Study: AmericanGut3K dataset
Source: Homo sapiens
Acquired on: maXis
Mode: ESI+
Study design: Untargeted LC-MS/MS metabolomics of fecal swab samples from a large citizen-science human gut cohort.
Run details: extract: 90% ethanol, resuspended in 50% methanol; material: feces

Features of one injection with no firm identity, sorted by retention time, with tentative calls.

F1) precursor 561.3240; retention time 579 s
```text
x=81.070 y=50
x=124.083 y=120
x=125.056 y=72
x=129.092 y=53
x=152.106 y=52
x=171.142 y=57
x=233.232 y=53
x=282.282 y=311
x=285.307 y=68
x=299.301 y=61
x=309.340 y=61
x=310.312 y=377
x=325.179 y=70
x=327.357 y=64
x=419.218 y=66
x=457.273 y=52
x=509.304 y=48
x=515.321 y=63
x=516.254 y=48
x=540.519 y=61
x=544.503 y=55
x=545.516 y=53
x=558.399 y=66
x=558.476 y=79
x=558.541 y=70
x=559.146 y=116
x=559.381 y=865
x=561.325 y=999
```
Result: Fragments with one fitting formula: 129.092 C7H13O2+, 81.070 C6H9+.

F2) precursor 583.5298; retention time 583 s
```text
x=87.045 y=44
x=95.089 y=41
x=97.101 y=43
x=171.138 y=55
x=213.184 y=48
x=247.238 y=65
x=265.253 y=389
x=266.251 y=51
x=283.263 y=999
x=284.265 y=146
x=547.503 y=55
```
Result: Ion formula C36H71O5+; adduct and structure open. This scan alone may not settle the call.
Candidates for C36H70O5 [M+H]+, with the chance of each: 12-(12-hydroxyoctadecanoyloxy)octadecanoic acid, CCCCCCC(O)CCCCCCCCCCC(=O)OC(CCCCCC)CCCCCCCCCCC(=O)O 0.18; 12-(7-hydroxyoctadecanoyloxy)octadecanoic acid, CCCCCCCCCCCC(O)CCCCCC(=O)OC(CCCCCC)CCCCCCCCCCC(=O)O 0.07; 2-(2-hexadecanoyloxyethoxy)ethyl hexadecanoate, CCCCCCCCCCCCCCCC(=O)OCCOCCOC(=O)CCCCCCCCCCCCCCC 0.04; 4-(12-hydroxyoctadecanoyloxy)octadecanoic acid, CCCCCCCCCCCCCCC(CCC(=O)O)OC(=O)CCCCCCCCCCC(O)CCCCCC 0.03; other 0.68
Peak formulas, by exact mass: 97.101 C7H13+; 171.138 C10H19O2+; 213.184 C13H25O2+; 265.253 C18H33O+; 283.263 C18H35O2+

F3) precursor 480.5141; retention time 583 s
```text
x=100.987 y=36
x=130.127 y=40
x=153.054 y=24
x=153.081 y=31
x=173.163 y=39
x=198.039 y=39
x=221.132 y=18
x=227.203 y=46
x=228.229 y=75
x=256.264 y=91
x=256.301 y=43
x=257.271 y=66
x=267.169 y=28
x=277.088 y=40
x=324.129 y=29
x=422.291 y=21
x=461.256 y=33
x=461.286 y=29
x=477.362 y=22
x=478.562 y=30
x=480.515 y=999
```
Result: Ion formula probably C32H66NO+.

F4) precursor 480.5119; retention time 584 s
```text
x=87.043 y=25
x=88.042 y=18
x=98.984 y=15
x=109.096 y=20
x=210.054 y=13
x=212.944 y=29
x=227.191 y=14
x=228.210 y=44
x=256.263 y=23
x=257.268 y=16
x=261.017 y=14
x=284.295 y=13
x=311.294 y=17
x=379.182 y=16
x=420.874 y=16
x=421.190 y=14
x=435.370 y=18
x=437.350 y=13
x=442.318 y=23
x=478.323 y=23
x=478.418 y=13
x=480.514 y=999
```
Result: Ion formula probably C32H66NO+. This scan alone may not settle the call.

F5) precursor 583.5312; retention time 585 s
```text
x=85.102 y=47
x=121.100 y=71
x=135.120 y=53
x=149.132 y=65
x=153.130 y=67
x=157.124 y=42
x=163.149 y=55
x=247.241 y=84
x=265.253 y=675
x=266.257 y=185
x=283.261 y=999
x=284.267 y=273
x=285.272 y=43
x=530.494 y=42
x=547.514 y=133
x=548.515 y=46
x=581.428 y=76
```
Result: Ion formula C36H71O5+; adduct and structure open. This scan alone may not settle the call.
Candidates for C36H70O5 [M+H]+, with the chance of each: 12-(12-hydroxyoctadecanoyloxy)octadecanoic acid, CCCCCCC(O)CCCCCCCCCCC(=O)OC(CCCCCC)CCCCCCCCCCC(=O)O 0.16; 12-(7-hydroxyoctadecanoyloxy)octadecanoic acid, CCCCCCCCCCCC(O)CCCCCC(=O)OC(CCCCCC)CCCCCCCCCCC(=O)O 0.07; 2-(2-hexadecanoyloxyethoxy)ethyl hexadecanoate, CCCCCCCCCCCCCCCC(=O)OCCOCCOC(=O)CCCCCCCCCCCCCCC 0.04; 4-(12-hydroxyoctadecanoyloxy)octadecanoic acid, CCCCCCCCCCCCCCC(CCC(=O)O)OC(=O)CCCCCCCCCCC(O)CCCCCC 0.03; other 0.70
Peak formulas, by exact mass: 121.100 C9H13+; 149.132 C11H17+; 163.149 C12H19+; 247.241 C18H31+; 265.253 C18H33O+; 283.261 C18H35O2+

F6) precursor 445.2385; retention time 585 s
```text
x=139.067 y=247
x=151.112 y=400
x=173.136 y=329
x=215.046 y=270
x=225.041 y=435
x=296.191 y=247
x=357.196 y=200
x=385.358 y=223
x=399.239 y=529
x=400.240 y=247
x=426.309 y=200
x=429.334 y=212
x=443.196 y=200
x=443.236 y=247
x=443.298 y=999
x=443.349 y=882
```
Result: Ion formula probably C27H30FN4O+. This scan alone may not settle the call.

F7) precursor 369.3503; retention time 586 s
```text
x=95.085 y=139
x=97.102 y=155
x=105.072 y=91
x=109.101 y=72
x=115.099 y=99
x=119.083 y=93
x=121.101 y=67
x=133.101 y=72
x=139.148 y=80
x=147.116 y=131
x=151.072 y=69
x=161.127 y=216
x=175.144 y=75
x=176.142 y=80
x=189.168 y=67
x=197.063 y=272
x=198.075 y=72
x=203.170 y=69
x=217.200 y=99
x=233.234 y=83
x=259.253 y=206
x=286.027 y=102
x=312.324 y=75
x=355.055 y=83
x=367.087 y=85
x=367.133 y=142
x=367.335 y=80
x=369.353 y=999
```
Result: Ion formula C27H45+; adduct and structure open. This scan alone may not settle the call.

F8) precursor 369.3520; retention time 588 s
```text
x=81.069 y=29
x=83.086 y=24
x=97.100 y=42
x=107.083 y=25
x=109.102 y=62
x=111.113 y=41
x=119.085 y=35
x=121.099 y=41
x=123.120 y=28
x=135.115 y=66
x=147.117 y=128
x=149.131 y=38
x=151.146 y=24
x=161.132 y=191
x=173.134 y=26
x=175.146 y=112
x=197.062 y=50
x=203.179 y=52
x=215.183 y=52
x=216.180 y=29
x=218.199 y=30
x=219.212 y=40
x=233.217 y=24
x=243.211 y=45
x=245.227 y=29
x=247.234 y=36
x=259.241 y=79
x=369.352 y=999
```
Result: Ion formula C27H45+; adduct and structure open.

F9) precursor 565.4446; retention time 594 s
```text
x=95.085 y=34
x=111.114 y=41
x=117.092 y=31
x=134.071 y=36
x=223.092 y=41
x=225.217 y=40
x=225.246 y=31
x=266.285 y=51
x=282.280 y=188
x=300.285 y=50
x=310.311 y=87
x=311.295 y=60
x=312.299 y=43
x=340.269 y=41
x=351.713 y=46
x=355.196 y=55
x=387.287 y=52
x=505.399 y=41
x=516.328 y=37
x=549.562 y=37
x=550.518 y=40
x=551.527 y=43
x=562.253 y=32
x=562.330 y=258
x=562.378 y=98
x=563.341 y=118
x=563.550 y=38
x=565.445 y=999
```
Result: Fragments with one fitting formula: 117.092 C6H13O2+, 95.085 C7H11+.

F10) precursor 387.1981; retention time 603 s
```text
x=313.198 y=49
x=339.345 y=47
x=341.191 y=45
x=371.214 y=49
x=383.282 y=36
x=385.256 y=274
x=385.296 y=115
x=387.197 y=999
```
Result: Precursor loses CH2O2 to 341.191, C2H2O3 to 313.198.

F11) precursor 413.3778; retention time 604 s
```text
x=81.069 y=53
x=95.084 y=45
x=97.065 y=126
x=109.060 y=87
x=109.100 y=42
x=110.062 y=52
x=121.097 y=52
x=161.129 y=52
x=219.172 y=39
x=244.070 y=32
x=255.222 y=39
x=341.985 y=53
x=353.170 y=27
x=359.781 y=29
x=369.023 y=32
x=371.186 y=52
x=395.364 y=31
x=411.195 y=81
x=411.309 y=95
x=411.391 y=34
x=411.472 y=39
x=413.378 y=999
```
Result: Ion C29H49O+, likely [M+H]+ of C29H48O; structure open.

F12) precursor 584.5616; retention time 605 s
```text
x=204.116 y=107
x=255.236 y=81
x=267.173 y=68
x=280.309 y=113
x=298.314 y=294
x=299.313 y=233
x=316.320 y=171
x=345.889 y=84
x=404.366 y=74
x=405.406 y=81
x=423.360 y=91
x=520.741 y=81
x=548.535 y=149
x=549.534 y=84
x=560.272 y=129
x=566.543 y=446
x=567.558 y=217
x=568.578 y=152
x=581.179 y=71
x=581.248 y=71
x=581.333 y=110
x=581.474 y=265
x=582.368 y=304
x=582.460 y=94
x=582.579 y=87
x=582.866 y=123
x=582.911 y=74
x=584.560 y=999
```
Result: Ion formula probably C36H74NO4+.

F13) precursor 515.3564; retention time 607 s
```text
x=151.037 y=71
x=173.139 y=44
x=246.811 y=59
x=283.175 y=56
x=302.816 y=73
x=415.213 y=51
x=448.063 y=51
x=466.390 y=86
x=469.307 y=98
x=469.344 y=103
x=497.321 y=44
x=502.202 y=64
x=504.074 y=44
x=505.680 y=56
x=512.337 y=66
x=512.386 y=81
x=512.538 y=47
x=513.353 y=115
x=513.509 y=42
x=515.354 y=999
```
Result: Ion formula probably C28H51O8+. This scan alone may not settle the call.
